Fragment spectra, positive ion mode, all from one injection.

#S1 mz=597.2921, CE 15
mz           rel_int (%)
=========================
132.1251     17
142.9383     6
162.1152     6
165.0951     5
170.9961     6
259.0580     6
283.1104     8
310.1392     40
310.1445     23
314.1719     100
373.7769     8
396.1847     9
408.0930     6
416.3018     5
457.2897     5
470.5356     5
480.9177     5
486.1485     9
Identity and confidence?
Tentatively Feruperin, COc1cc(C=CC=CC(=O)N2CCCCC2)ccc1O (C17H21NO3, [2M+Na]+). This ion alone may not settle the call. Observed at 424 s.
Assigned peaks: 314.1719: C17H25NNaO3+; 310.1445: C19H20NO3+

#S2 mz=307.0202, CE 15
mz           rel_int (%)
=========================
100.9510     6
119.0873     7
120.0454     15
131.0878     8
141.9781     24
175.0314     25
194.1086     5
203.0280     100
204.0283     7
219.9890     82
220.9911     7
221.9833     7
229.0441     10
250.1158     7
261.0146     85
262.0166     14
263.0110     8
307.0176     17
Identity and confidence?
Tentatively O=C(O)C1CSC(c2csc(-c3ccccc3O)n2)=N1 (C13H10N2O3S2, [M+H]+). Class: Carboxylic acids and derivatives. Observed at 427 s.
Structure candidates for C13H10N2O3S2 [M+H]+, most likely first: O=C(O)C1CSC(c2csc(-c3ccccc3O)n2)=N1 0.68; not listed 0.32
Assigned peaks: 307.0176: C13H11N2O3S2+ (precursor); 261.0146: C12H9N2OS2+ (CH2O2 lost); 229.0441: C12H9N2OS+ (CH2O2S lost); 219.9890: C10H6NOS2+ (C3H5NO2 lost); 203.0280: C10H7N2OS+; 175.0314: C9H7N2S+; 141.9781: C5H4NS2+; 120.0454: C7H6NO+; 100.9510: C3HS2+

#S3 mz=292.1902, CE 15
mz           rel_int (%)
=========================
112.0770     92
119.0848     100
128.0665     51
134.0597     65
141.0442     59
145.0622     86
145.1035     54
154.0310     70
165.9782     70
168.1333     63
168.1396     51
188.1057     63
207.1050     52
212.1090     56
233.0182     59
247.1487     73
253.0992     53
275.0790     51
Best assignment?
Tentative composition C17H26NO3+. Some main peaks are unassigned, so the spectrum may be mixed. Observed at 428 s.

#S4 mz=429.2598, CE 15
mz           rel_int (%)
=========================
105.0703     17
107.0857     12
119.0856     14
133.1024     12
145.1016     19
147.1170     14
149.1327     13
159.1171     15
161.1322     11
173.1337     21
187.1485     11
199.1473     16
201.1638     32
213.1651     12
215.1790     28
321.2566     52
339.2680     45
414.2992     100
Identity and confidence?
Fragments with one fitting formula: 159.1171 C12H15+, 149.1327 C11H17+, 147.1170 C11H15+, 145.1016 C11H13+, 133.1024 C10H13+, 119.0856 C9H11+, 107.0857 C8H11+, 105.0703 C8H9+. Observed at 430 s.

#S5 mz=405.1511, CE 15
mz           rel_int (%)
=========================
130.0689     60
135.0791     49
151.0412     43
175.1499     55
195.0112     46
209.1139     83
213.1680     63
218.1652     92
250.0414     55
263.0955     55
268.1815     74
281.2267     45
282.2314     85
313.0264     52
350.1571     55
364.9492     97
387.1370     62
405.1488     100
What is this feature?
Composition C19H26NaO8+; not identified further. This scan alone may not settle the call. Observed at 433 s.

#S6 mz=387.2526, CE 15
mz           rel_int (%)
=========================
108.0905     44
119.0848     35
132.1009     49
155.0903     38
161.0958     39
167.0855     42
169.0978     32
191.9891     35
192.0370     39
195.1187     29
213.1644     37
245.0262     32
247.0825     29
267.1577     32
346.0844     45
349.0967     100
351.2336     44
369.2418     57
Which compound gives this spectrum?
Tentative composition C24H35O4+. Some main peaks are unassigned, so the spectrum may be mixed. Observed at 440 s.

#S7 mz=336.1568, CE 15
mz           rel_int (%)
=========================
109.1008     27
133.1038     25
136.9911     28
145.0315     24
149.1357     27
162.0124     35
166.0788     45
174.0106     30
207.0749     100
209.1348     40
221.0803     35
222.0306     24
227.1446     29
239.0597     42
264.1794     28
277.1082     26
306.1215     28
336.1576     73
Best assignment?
Composition C19H23NNaO3+; not identified further. This ion alone may not settle the call. Some main peaks are unassigned, so the spectrum may be mixed. Observed at 445 s.

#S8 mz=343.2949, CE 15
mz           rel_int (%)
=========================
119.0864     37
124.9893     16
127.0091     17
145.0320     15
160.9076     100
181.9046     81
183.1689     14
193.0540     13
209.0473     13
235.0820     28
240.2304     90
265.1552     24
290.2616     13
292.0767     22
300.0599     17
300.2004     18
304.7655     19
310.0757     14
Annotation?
Composition C19H39N2O3+; not identified further. This scan alone may not settle the call. Some main peaks are unassigned, so the spectrum may be mixed. Observed at 445 s.

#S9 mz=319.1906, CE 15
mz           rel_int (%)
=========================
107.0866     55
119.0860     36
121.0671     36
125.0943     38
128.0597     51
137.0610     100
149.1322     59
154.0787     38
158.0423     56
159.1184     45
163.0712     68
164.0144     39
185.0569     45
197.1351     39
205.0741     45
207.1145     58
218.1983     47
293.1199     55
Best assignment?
Tentative composition C19H27O4+. Some main peaks are unassigned, so the spectrum may be mixed. Observed at 450 s.

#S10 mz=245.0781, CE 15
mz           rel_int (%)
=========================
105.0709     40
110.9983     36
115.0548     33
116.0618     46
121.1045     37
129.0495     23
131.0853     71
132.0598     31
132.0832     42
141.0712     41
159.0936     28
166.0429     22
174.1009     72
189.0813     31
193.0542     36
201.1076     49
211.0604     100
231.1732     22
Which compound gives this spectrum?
Fragments with one fitting formula: 115.0548 C9H7+, 105.0709 C8H9+. Observed at 454 s.

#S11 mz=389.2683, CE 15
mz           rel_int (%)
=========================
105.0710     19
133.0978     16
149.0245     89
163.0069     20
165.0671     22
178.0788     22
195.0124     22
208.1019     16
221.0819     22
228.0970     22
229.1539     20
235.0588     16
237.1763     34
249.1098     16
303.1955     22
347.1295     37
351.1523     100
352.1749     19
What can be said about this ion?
Tentative composition C24H37O4+. This ion alone may not settle the call. Some main peaks are unassigned, so the spectrum may be mixed. Observed at 456 s.

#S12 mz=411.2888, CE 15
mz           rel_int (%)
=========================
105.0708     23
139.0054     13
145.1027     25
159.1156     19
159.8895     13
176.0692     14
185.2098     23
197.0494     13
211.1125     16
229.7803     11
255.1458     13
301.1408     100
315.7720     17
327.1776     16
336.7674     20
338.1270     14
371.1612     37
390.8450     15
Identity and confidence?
Fragments with one fitting formula: 105.0708 C8H9+. Observed at 464 s.

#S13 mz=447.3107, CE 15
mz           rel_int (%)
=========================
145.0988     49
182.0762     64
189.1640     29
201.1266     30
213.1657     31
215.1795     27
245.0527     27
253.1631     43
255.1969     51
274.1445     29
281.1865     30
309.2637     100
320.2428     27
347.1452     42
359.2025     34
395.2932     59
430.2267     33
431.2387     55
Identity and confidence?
Not annotated. Observed at 466 s.

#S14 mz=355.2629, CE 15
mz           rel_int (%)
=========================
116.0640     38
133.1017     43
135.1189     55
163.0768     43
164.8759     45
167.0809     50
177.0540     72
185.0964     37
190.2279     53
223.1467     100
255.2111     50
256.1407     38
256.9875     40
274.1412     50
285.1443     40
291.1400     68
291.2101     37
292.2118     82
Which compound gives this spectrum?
Composition C24H35O2+; not identified further. This scan alone may not settle the call. Some main peaks are unassigned, so the spectrum may be mixed. Observed at 470 s.

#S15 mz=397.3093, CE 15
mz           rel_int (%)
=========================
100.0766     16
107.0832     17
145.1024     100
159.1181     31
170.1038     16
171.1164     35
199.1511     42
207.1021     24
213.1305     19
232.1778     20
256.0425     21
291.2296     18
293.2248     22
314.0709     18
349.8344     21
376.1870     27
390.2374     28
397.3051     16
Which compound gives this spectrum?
Tentative composition C27H41O2+. Some main peaks are unassigned, so the spectrum may be mixed. Observed at 472 s.

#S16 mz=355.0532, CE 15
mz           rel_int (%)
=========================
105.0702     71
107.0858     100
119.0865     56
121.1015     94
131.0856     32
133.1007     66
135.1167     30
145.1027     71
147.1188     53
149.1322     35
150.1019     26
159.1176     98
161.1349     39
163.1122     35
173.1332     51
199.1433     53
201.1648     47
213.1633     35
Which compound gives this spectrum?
Fragments with one fitting formula: 135.1167 C10H15+, 131.0856 C10H11+, 121.1015 C9H13+, 119.0865 C9H11+, 107.0858 C8H11+, 105.0702 C8H9+. Observed at 481 s.

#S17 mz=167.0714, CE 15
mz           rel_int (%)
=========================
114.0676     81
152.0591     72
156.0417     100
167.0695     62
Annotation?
Tentative composition C9H11O3+. This scan alone may not settle the call. Some main peaks are unassigned, so the spectrum may be mixed. Observed at 482 s.

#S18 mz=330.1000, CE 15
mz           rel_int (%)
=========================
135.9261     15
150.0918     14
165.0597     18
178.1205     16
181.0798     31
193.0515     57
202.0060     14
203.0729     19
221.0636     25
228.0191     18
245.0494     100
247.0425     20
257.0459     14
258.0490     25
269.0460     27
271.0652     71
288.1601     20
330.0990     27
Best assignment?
Formula candidates: C14H20NO6S+ 0.34. The spectrum may be mixed. Observed at 482 s.

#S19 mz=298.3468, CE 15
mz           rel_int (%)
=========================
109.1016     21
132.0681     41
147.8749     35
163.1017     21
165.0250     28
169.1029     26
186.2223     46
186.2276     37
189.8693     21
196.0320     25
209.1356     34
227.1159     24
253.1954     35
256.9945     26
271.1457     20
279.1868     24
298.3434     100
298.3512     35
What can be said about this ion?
Tentative composition C20H44N+. Some main peaks are unassigned, so the spectrum may be mixed. Observed at 489 s.

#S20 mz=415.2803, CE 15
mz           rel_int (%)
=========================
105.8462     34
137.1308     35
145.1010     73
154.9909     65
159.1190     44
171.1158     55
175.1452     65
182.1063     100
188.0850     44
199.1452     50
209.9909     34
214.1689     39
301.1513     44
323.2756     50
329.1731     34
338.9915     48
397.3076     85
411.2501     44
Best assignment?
Unknown. Observed at 489 s.

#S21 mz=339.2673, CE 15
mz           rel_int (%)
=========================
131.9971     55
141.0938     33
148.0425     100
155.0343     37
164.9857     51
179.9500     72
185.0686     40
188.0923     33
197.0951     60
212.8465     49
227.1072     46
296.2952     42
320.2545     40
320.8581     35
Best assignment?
Tentative composition C24H35O+. This ion alone may not settle the call. Some main peaks are unassigned, so the spectrum may be mixed. Observed at 490 s.

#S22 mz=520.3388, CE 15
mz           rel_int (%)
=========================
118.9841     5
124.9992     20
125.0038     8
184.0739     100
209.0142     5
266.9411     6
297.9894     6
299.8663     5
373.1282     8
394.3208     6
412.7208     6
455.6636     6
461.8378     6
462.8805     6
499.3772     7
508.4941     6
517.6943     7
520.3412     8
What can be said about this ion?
A weak lead: LPC 18:2, C26H50NO7P, [M+H]+. Observed at 500 s.
Assigned peaks: 520.3412: C26H51NO7P+ (precursor); 184.0739: C5H15NO4P+; 124.9992: C2H6O4P+

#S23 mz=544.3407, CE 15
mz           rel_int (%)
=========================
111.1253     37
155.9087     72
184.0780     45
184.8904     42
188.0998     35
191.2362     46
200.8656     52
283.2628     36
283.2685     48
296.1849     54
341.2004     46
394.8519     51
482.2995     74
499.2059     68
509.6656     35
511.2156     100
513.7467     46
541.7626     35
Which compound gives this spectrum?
Tentative composition C28H51NO7P+. Some main peaks are unassigned, so the spectrum may be mixed. Observed at 502 s.

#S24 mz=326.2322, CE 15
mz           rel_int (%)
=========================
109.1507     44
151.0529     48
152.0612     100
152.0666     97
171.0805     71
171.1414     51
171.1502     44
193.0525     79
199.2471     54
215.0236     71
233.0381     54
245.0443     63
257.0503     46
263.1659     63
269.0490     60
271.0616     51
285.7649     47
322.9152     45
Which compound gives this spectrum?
Tentative composition C18H32NO4+. Some main peaks are unassigned, so the spectrum may be mixed. Observed at 503 s.

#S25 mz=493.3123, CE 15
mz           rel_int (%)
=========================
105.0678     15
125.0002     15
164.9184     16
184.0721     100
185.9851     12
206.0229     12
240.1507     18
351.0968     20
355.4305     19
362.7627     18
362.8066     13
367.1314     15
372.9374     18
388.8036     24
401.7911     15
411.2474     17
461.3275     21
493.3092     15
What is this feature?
Formula candidates: C26H46NaO7+ 0.09. Observed at 527 s.

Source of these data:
Instrument: Waters SYNAPT G2-S
